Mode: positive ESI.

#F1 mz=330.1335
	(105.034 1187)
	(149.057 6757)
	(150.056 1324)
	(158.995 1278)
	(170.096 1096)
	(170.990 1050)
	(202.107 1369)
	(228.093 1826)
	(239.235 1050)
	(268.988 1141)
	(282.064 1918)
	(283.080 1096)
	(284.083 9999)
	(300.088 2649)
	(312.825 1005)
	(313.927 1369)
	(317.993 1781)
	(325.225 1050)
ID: Ion formula C18H20NO5+; adduct and structure open. This scan alone may not settle the call. Much of the strong signal is not assigned to this ion. RT 4.1 min.

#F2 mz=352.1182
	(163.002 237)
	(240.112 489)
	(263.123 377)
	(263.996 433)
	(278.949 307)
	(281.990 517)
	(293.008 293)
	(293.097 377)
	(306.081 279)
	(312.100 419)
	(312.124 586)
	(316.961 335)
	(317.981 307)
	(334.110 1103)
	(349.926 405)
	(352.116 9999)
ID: Ion formula C18H19NNaO5+; adduct and structure open. This ion alone may not settle the call. RT 4.1 min.

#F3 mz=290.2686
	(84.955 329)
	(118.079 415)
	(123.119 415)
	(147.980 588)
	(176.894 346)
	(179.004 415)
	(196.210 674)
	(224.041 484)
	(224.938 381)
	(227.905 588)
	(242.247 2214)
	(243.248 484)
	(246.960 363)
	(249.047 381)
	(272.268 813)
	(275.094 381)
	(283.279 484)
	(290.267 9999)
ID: Tentative composition C16H36NO3+. RT 5.5 min.

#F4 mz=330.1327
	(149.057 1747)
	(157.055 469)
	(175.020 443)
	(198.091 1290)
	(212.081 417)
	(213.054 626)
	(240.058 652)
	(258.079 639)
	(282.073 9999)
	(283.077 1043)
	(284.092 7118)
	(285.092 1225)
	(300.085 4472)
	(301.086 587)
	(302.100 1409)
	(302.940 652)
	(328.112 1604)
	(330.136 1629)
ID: Ion C18H20NO5+, likely [M+H]+ of C18H19NO5; structure open. RT 4.3 min.
Fragment ions: 198.091 = C13H12NO+; 213.054 = C13H9O3+; 282.073 = C16H12NO4+; 284.092 = C16H14NO4+; 300.085 = C16H14NO5+; 302.100 = C16H16NO5+; 330.136 = precursor

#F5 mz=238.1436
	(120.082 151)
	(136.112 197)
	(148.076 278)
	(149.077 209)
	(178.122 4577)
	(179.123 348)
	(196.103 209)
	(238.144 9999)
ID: Ion C13H20NO3+, likely [M+H]+ of C13H19NO3; structure open. RT 4.6 min.
Fragment ions: 136.112 = C9H14N+; 148.076 = C9H10NO+; 178.122 = C11H16NO+; 238.144 = precursor

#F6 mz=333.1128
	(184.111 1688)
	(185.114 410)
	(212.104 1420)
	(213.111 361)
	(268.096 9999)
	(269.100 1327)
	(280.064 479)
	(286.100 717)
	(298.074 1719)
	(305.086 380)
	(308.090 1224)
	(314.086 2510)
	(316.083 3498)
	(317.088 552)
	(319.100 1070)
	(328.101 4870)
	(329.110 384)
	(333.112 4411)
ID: Likely metal adduct ion. RT 5.7 min.

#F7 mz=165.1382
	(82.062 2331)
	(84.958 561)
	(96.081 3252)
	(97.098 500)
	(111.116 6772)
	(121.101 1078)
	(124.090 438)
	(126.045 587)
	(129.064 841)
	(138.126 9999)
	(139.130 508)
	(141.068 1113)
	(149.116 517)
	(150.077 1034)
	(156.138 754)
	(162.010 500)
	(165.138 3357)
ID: Tentative composition C10H17N2+. The call may need more than this one scan. RT 4.4 min.
Candidates for C10H16N2 [M+H]+, with the chance of each: 2,5-diisocyano-2,5-dimethylhexane, [C-]#[N+]C(C)(C)CCC(C)(C)[N+]#[C-]: 0.22; 1,8-diisocyanooctane, [C-]#[N+]CCCCCCCC[N+]#[C-]: 0.10; 2,2,5,5-tetramethylhexanedinitrile, CC(C)(C#N)CCC(C)(C)C#N: 0.07; 2,5-diisocyano-2,4-dimethylhexane, [C-]#[N+]C(C)C(C)CC(C)(C)[N+]#[C-]: 0.03; none of these: 0.58
Fragment ions: 96.081 = C6H10N+; 111.116 = C8H15+; 121.101 = C9H13+; 138.126 = C9H16N+; 165.138 = precursor

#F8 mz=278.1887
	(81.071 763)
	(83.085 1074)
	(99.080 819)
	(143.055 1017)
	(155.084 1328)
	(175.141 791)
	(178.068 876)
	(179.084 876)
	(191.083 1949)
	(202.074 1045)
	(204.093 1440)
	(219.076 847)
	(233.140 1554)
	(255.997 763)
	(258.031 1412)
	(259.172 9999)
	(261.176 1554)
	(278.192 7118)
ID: By mass alone: 83.085 C6H11+. Formula: undetermined. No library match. RT 4.8 min.

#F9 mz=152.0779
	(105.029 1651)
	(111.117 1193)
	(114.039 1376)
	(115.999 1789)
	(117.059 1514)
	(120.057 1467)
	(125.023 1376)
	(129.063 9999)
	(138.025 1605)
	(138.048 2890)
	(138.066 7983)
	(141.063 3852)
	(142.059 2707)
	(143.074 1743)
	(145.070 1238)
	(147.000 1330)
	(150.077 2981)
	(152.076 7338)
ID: Formula: undetermined. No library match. RT 5.1 min.

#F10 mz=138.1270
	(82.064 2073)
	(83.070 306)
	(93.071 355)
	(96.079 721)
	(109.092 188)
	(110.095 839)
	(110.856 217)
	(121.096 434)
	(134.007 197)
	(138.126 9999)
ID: Mass differences fit C2H4 to 110.095, C3H6 to 96.079, C4H8 to 82.064. Formula: undetermined. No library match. RT 5.1 min.

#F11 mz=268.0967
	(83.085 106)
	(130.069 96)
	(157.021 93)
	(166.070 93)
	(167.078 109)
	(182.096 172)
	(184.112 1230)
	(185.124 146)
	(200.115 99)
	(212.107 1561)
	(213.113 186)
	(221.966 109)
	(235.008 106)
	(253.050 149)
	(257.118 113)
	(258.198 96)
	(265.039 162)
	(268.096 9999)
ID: Tentative composition C16H14NO3+. RT 5.0 min.
Candidates for C16H15NO4 [M+H-H2O]+, with the chance of each: Coumarin 343, O=C(O)c1cc2cc3c4c(c2oc1=O)CCCN4CCC3: 0.30; none of these: 0.70
Fragment ions: 182.096 = C13H12N+; 184.112 = C13H14N+; 212.107 = C14H14NO+; 268.096 = precursor

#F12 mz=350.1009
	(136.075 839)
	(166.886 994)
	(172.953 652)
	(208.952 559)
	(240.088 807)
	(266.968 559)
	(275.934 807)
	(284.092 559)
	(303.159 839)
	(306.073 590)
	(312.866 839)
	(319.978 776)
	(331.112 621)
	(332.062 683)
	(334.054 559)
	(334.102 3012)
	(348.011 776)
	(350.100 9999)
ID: Tentative composition C18H17NNaO5+. This ion alone may not settle the call. RT 4.2 min.

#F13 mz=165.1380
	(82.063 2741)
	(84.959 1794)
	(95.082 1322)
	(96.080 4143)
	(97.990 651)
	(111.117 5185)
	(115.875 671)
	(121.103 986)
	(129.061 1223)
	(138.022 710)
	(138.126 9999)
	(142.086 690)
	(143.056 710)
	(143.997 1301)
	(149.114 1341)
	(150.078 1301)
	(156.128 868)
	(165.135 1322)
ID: Tentative composition C10H17N2+. The call may need more than this one scan. RT 4.4 min.
Candidates for C10H16N2 [M+H]+, with the chance of each: 2,5-diisocyano-2,5-dimethylhexane, [C-]#[N+]C(C)(C)CCC(C)(C)[N+]#[C-]: 0.19; 1,8-diisocyanooctane, [C-]#[N+]CCCCCCCC[N+]#[C-]: 0.08; 2,2,5,5-tetramethylhexanedinitrile, CC(C)(C#N)CCC(C)(C)C#N: 0.06; 2,5-diisocyano-2,4-dimethylhexane, [C-]#[N+]C(C)C(C)CC(C)(C)[N+]#[C-]: 0.03; none of these: 0.64
Fragment ions: 96.080 = C6H10N+; 111.117 = C8H15+; 138.126 = C9H16N+

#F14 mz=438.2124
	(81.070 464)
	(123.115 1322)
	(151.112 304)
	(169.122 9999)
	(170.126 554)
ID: Ion C22H32NO8+, likely [M+NH4]+ of C22H28O8; structure open. RT 4.3 min.
Fragment ions: 81.070 = C6H9+; 169.122 = C10H17O2+

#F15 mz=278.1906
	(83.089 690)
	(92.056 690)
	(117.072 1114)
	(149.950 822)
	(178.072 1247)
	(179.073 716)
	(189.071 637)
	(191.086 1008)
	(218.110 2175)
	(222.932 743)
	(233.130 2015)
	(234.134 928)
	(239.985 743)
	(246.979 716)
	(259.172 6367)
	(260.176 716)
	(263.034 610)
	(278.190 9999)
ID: Tentative composition C20H24N+. RT 4.8 min.

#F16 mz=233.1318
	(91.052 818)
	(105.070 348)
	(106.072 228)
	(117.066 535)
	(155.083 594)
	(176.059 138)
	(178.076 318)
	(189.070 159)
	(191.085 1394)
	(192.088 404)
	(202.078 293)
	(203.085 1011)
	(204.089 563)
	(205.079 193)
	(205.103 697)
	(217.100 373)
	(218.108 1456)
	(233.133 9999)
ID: Tentative composition C18H17+. This scan alone may not settle the call. RT 4.3 min.
Fragment ions: 105.070 = C8H9+; 189.070 = C15H9+; 191.085 = C15H11+; 203.085 = C16H11+; 217.100 = C17H13+; 233.133 = precursor

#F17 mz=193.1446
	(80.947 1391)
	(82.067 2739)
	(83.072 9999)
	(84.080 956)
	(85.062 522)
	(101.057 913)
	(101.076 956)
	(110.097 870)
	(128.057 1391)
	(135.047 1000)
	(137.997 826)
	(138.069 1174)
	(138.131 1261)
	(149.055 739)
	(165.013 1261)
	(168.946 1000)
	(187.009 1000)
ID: By mass alone: 110.097 C7H12N+, 84.080 C5H10N+. Formula: undetermined. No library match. RT 5.2 min.

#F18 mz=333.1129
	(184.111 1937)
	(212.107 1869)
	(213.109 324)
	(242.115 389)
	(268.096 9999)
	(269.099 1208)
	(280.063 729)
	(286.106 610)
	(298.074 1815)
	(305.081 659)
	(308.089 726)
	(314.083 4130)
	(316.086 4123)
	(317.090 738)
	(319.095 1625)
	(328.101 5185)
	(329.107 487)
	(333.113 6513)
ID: Likely metal adduct ion. RT 5.7 min.

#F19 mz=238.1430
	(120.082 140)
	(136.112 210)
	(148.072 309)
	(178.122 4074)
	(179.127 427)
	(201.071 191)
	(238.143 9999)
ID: Ion C13H20NO3+, likely [M+H]+ of C13H19NO3; structure open. This scan alone may not settle the call. RT 4.6 min.
Fragment ions: 136.112 = C9H14N+; 178.122 = C11H16NO+; 238.143 = precursor

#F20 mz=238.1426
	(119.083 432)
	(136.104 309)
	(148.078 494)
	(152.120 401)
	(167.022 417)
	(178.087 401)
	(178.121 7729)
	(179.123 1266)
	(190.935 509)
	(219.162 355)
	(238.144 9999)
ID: Ion C13H20NO3+, likely [M+H]+ of C13H19NO3; structure open. This scan alone may not settle the call. RT 4.6 min.
Fragment ions: 178.087 = C10H12NO2+; 178.121 = C11H16NO+; 238.144 = precursor

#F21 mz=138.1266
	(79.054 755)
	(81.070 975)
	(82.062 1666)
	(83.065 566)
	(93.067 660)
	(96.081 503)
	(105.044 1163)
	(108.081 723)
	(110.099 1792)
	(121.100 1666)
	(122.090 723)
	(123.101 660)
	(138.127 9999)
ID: Tentative composition C9H16N+. The call may need more than this one scan. RT 5.1 min.

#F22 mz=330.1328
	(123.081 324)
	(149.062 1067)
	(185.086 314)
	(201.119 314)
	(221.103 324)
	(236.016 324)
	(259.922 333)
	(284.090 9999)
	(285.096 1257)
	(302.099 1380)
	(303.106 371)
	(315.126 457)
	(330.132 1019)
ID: Ion C18H20NO5+, likely [M+H]+ of C18H19NO5; structure open. This scan alone may not settle the call. RT 4.1 min.
Fragment ions: 284.090 = C16H14NO4+; 302.099 = C16H16NO5+; 330.132 = precursor

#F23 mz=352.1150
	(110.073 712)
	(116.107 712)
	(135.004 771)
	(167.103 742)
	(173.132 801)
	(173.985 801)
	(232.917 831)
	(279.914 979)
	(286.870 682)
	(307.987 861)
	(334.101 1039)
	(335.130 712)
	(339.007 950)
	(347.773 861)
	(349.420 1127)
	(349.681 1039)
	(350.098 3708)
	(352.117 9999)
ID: Ion formula C18H19NNaO5+; adduct and structure open. This ion alone may not settle the call. RT 4.1 min.

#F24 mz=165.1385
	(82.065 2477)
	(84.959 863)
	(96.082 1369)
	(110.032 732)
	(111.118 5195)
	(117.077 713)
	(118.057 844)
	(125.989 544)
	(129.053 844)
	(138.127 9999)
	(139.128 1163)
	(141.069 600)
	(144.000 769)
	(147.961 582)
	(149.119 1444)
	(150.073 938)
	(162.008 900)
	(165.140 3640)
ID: Tentative composition C10H17N2+. The call may need more than this one scan. RT 4.4 min.
Candidates for C10H16N2 [M+H]+, with the chance of each: 2,5-diisocyano-2,5-dimethylhexane, [C-]#[N+]C(C)(C)CCC(C)(C)[N+]#[C-]: 0.25; 1,8-diisocyanooctane, [C-]#[N+]CCCCCCCC[N+]#[C-]: 0.11; 2,2,5,5-tetramethylhexanedinitrile, CC(C)(C#N)CCC(C)(C)C#N: 0.08; 2,5-diisocyano-2,4-dimethylhexane, [C-]#[N+]C(C)C(C)CC(C)(C)[N+]#[C-]: 0.04; none of these: 0.52
Fragment ions: 82.065 = C5H8N+; 111.118 = C8H15+; 138.127 = C9H16N+; 165.140 = precursor

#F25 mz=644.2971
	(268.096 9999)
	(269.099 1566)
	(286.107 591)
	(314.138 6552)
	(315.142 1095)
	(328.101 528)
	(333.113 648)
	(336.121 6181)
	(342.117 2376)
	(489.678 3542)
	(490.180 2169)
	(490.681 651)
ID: Tentatively Coumarin 314, CCOC(=O)c1cc2cc3c4c(c2oc1=O)CCCN4CCC3 (C18H19NO4, [2M+NH4]+). This ion alone may not settle the call. RT 5.7 min.
Fragment ions: 268.096 = C16H14NO3+; 286.107 = C16H16NO4+; 314.138 = C18H20NO4+; 328.101 = C14H18NO8+; 333.113 = C21H17O4+; 342.117 = C15H20NO8+; 490.180 = C28H28NO7+

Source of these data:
Source: Homo sapiens
Acquired on: maXis
Study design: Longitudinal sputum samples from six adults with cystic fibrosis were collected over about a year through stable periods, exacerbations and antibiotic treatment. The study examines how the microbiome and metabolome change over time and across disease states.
Material: sputum
Method: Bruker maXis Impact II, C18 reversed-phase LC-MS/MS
Clinical group: cystic fibrosis
Extract: ethyl acetate and methanol
Data set: Longitudinal CF Sputum Samples
Accession: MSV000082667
